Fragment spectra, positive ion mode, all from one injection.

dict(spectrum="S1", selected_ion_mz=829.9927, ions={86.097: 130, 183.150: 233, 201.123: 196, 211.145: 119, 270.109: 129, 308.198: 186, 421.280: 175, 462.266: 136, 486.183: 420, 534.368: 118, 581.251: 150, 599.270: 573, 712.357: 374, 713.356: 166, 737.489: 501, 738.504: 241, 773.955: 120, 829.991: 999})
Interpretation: Not annotated. RT 4.4 min.

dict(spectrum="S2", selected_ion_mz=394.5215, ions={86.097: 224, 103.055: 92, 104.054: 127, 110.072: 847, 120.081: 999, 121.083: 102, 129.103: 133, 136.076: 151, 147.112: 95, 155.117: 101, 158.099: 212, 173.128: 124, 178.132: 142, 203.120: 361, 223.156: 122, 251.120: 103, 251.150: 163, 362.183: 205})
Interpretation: Low-mass fragments fit 173.128 C8H17N2O2+, 103.055 C8H7+, 86.097 C5H12N+. RT 3.7 min.

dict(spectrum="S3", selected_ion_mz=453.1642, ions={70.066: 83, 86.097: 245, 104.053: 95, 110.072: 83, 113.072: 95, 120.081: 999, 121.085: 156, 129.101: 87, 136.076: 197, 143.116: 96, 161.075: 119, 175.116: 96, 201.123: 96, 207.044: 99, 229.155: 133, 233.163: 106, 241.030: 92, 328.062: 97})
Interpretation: Low-mass fragments fit 113.072 C5H9N2O+. RT 3.3 min.

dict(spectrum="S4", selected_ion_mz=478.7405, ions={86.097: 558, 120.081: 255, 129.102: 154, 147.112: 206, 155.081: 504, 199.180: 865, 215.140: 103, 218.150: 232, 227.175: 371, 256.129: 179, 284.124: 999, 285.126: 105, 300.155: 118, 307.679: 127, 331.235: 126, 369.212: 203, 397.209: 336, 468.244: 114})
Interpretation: Low-mass fragments fit 86.097 C5H12N+. RT 3.8 min.

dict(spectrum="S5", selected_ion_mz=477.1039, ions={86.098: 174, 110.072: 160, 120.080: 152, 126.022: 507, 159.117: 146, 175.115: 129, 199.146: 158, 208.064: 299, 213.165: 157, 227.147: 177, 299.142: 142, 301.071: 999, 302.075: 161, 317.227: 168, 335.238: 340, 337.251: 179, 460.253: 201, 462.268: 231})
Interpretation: Mass differences fit C6H8O6 to 301.071. Low-mass fragments fit 159.117 C12H15+. RT 4.2 min.

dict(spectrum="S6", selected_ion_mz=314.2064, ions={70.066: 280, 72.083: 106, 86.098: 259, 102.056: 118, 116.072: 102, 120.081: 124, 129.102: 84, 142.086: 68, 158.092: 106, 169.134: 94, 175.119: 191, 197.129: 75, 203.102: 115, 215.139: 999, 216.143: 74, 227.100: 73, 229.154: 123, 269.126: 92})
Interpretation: Low-mass fragments fit 169.134 C9H17N2O+, 142.086 C7H12NO2+, 102.056 C4H8NO2+, 70.066 C4H8N+. RT 1.5 min.

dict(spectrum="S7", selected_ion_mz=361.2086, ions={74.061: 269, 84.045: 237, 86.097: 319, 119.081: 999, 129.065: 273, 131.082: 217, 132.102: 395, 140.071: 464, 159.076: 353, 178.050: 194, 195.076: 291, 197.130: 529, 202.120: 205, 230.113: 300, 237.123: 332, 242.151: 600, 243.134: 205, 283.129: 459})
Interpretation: C15H29N4O6+; most likely C15H28N4O6 as [M+H]+. No structure assigned. This scan alone may not settle the call. Estimated probability 0.85. RT 0.9 min.
Peaks: 84.045 C4H6NO+; 86.097 C5H12N+; 119.081 C4H11N2O2+; 129.065 C5H9N2O2+; 131.082 C5H11N2O2+; 132.102 C6H14NO2+; 140.071 C7H10NO2+; 159.076 C6H11N2O3+; 178.050 C9H8NO3+ (C6H21N3O3 lost); 195.076 C9H11N2O3+ (C6H18N2O3 lost); 230.113 C9H16N3O4+ (C6H13NO2 lost); 237.123 C12H17N2O3+ (C3H12N2O3 lost); 243.134 C11H19N2O4+ (C4H10N2O2 lost); 283.129 C13H19N2O5+ (C2H10N2O lost)

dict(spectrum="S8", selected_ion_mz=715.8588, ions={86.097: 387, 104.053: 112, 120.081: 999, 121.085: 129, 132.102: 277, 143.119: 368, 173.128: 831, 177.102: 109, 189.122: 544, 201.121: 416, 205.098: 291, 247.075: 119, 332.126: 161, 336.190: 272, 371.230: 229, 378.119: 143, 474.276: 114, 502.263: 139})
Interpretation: Low-mass fragments fit 132.102 C6H14NO2+. RT 5.3 min.

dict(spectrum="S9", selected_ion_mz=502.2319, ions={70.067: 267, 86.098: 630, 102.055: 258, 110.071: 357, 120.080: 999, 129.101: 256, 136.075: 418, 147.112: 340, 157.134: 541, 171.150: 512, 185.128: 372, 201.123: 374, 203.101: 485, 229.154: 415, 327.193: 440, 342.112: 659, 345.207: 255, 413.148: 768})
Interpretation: Low-mass fragments fit 157.134 C8H17N2O+, 102.055 C4H8NO2+. RT 3.6 min.

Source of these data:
Organism or sample type: Mus musculus
Acquired on: impact
Method: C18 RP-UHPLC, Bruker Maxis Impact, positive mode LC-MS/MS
